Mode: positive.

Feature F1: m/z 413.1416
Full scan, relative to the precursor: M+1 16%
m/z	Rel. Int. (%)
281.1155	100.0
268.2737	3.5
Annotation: Likely siloxane background ion. This scan alone may not settle the call. Observed at 1004 s. CE 35.

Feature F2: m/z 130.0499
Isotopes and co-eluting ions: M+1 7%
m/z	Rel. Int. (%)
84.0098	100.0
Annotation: Ion formula probably C5H8NO3+. This scan alone may not settle the call. Some main peaks are unassigned, so the spectrum may be mixed. Observed at 1683 s. CE 35.

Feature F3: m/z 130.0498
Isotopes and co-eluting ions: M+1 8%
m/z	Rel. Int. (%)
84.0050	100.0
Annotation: Ion formula probably C5H8NO3+. Some main peaks are unassigned, so the spectrum may be mixed. Observed at 1669 s. CE 35.

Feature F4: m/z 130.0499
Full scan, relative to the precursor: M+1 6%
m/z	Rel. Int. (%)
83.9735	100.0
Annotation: Ion formula probably C5H8NO3+. This scan alone may not settle the call. Some main peaks are unassigned, so the spectrum may be mixed. Observed at 1674 s. CE 35.

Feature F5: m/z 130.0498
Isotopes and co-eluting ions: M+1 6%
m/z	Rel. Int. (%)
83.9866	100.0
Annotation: Ion formula probably C5H8NO3+. This scan alone may not settle the call. Some main peaks are unassigned, so the spectrum may be mixed. Observed at 1671 s. CE 35.

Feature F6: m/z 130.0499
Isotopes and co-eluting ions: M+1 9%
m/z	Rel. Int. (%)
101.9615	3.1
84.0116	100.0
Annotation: Ion formula probably C5H8NO3+. Some main peaks are unassigned, so the spectrum may be mixed. Observed at 1680 s. CE 35.

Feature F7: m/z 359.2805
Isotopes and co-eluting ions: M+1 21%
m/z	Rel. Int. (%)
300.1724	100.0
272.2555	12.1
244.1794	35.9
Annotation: Ion formula probably C21H35N4O+. This scan alone may not settle the call. Some main peaks are unassigned, so the spectrum may be mixed. Observed at 967 s. CE 35.

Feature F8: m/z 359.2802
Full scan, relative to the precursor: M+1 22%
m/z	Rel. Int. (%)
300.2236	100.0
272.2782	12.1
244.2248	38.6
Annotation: Ion formula probably C21H35N4O+. This scan alone may not settle the call. Some main peaks are unassigned, so the spectrum may be mixed. Observed at 980 s. CE 35.

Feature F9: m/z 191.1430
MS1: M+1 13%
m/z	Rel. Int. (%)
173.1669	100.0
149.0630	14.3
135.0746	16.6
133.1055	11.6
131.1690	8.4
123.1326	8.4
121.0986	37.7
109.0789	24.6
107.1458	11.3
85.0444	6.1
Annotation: Ion formula probably C13H19O+. This spectrum alone may not be enough to confirm it. Some main peaks are unassigned, so the spectrum may be mixed. Observed at 1531 s. CE 35.

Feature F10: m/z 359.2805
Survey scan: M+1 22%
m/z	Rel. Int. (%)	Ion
300.2094	100.0	C18H26N3O+ loss of C3H9N
272.2846	11.2
244.1734	34.6
Annotation: Ion formula probably C21H35N4O+. This scan alone may not settle the call. Observed at 973 s. CE 35.
Chance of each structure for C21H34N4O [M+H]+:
CC(=NN)C1(O)CCC2C3CCC4=CC(=NN)CCC4(C)C3CCC21C (0.30)
none of these (0.70)

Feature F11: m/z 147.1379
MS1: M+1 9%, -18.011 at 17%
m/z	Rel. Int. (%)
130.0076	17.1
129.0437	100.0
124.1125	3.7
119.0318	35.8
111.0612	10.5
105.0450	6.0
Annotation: Ion formula probably C8H19O2+. Some main peaks are unassigned, so the spectrum may be mixed. Observed at 1229 s. CE 35.

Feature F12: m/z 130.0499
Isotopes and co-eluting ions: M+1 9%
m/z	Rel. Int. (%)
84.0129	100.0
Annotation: Ion formula probably C5H8NO3+. Some main peaks are unassigned, so the spectrum may be mixed. Observed at 1775 s. CE 35.

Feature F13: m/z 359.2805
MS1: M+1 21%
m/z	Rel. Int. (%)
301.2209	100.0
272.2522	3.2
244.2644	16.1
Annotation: C21H35N4O+; most likely C21H34N4O as [M+H]+. No structure assigned. Some main peaks are unassigned, so the spectrum may be mixed. Observed at 968 s. CE 35.

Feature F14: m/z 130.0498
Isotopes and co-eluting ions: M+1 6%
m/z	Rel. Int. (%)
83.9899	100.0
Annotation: Ion formula probably C5H8NO3+. Some main peaks are unassigned, so the spectrum may be mixed. Observed at 1685 s. CE 35.

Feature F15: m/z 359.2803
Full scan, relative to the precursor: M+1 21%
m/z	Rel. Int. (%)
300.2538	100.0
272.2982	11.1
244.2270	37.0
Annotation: Ion formula probably C21H35N4O+. This scan alone may not settle the call. Observed at 975 s. CE 35.
Chance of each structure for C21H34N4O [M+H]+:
CC(=NN)C1(O)CCC2C3CCC4=CC(=NN)CCC4(C)C3CCC21C (0.30)
none of these (0.70)

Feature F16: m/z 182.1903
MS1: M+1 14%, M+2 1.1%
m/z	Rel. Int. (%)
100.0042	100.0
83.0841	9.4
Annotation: Ion formula probably C12H24N+. This scan alone may not settle the call. Some main peaks are unassigned, so the spectrum may be mixed. Observed at 1423 s. CE 35.

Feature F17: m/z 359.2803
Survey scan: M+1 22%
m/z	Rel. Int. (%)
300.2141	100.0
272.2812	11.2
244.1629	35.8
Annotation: Ion formula probably C21H35N4O+. This scan alone may not settle the call. Some main peaks are unassigned, so the spectrum may be mixed. Observed at 972 s. CE 35.

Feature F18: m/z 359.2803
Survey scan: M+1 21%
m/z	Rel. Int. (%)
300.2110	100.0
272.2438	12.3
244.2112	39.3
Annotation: Ion formula probably C21H35N4O+. This scan alone may not settle the call. Some main peaks are unassigned, so the spectrum may be mixed. Observed at 977 s. CE 35.

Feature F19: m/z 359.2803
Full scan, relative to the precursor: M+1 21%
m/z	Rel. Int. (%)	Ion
301.2267	100.0	C19H29N2O+ loss of C2H6N2
273.2335	13.2	C18H29N2+ loss of C3H6N2O
272.2583	3.6
245.2242	32.7	C18H29+
244.1910	15.9
Annotation: Ion formula probably C21H35N4O+. This scan alone may not settle the call. Observed at 977 s. CE 35.
Chance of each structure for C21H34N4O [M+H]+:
CC(=NN)C1(O)CCC2C3CCC4=CC(=NN)CCC4(C)C3CCC21C (0.30)
none of these (0.70)

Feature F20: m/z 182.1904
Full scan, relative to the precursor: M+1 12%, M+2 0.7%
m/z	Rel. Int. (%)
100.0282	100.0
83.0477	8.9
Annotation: Ion formula probably C12H24N+. This scan alone may not settle the call. Some main peaks are unassigned, so the spectrum may be mixed. Observed at 1421 s. CE 35.

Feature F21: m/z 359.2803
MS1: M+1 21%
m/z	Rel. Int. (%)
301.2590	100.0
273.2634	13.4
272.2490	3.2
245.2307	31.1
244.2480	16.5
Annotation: Ion formula probably C21H35N4O+. This scan alone may not settle the call. Some main peaks are unassigned, so the spectrum may be mixed. Observed at 975 s. CE 35.

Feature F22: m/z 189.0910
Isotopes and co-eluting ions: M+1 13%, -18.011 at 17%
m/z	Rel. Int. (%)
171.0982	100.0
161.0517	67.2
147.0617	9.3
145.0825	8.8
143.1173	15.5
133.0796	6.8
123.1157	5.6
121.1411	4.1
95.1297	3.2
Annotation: Ion formula probably C12H13O2+. This scan alone may not settle the call. Some main peaks are unassigned, so the spectrum may be mixed. Observed at 1794 s. CE 35.

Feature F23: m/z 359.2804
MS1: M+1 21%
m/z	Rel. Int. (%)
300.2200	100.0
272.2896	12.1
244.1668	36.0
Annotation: Ion formula probably C21H35N4O+. This scan alone may not settle the call. Observed at 970 s. CE 35.
Chance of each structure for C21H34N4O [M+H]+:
CC(=NN)C1(O)CCC2C3CCC4=CC(=NN)CCC4(C)C3CCC21C (0.30)
none of these (0.70)

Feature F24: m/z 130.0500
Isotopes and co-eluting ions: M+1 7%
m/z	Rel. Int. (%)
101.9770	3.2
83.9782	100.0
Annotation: Ion formula probably C5H8NO3+. Some main peaks are unassigned, so the spectrum may be mixed. Observed at 1689 s. CE 35.

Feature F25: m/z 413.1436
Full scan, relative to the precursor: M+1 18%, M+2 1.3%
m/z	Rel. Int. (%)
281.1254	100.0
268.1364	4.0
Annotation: Likely siloxane background ion. This scan alone may not settle the call. Observed at 1007 s. CE 35.

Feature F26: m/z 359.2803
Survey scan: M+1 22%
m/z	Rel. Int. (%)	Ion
301.2357	100.0	C18H29N4+ loss of C3H6O
273.3244	12.3
272.3254	3.4
245.2411	32.8
244.2604	18.4
Annotation: Ion formula probably C21H35N4O+. This scan alone may not settle the call. Observed at 978 s. CE 35.
Chance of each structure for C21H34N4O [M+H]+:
CC(=NN)C1(O)CCC2C3CCC4=CC(=NN)CCC4(C)C3CCC21C (0.30)
none of these (0.70)

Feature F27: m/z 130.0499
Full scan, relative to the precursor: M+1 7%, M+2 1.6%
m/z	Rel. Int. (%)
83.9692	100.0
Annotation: Ion formula probably C5H8NO3+. Some main peaks are unassigned, so the spectrum may be mixed. Observed at 1698 s. CE 35.

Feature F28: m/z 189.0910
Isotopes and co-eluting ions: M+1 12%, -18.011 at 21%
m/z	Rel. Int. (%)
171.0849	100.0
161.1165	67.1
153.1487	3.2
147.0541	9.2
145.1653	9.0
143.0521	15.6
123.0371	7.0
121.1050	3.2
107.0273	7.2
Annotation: Ion formula probably C12H13O2+. This scan alone may not settle the call. Some main peaks are unassigned, so the spectrum may be mixed. Observed at 1792 s. CE 35.

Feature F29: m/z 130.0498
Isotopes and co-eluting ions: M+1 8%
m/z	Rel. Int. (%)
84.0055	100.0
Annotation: Ion formula probably C5H8NO3+. This scan alone may not settle the call. Some main peaks are unassigned, so the spectrum may be mixed. Observed at 1686 s. CE 35.

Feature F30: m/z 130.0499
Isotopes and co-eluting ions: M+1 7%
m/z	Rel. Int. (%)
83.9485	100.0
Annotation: Ion formula probably C5H8NO3+. Some main peaks are unassigned, so the spectrum may be mixed. Observed at 1691 s. CE 35.

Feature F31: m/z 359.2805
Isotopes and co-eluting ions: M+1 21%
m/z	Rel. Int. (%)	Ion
300.2076	100.0	C18H26N3O+ loss of C3H9N
272.3248	11.7
244.2040	37.4	C17H26N+
Annotation: Ion formula probably C21H35N4O+. This scan alone may not settle the call. Observed at 969 s. CE 35.
Chance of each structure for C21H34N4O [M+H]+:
CC(=NN)C1(O)CCC2C3CCC4=CC(=NN)CCC4(C)C3CCC21C (0.30)
none of these (0.70)

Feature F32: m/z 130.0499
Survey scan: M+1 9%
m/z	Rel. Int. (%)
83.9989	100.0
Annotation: Ion formula probably C5H8NO3+. This scan alone may not settle the call. Some main peaks are unassigned, so the spectrum may be mixed. Observed at 1842 s. CE 35.

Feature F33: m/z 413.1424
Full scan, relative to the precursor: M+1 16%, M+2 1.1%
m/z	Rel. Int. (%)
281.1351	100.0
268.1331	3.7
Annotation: Likely siloxane background ion. This scan alone may not settle the call. Observed at 1006 s. CE 35.

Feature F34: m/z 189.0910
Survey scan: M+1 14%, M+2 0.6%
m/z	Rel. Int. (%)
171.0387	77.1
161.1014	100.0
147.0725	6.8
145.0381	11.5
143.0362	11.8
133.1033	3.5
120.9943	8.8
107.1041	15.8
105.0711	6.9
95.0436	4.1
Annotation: Ion formula probably C12H13O2+. This spectrum alone may not be enough to confirm it. Some main peaks are unassigned, so the spectrum may be mixed. Observed at 1824 s. CE 35.

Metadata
Listed for the study as a whole: Physcomitrium patens, blank sample
Mass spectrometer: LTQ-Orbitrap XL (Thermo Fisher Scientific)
Run details: tissue: gametophore; treatment: 34S treatment; organism: Physcomitrium patens; strain: Gransden
Title: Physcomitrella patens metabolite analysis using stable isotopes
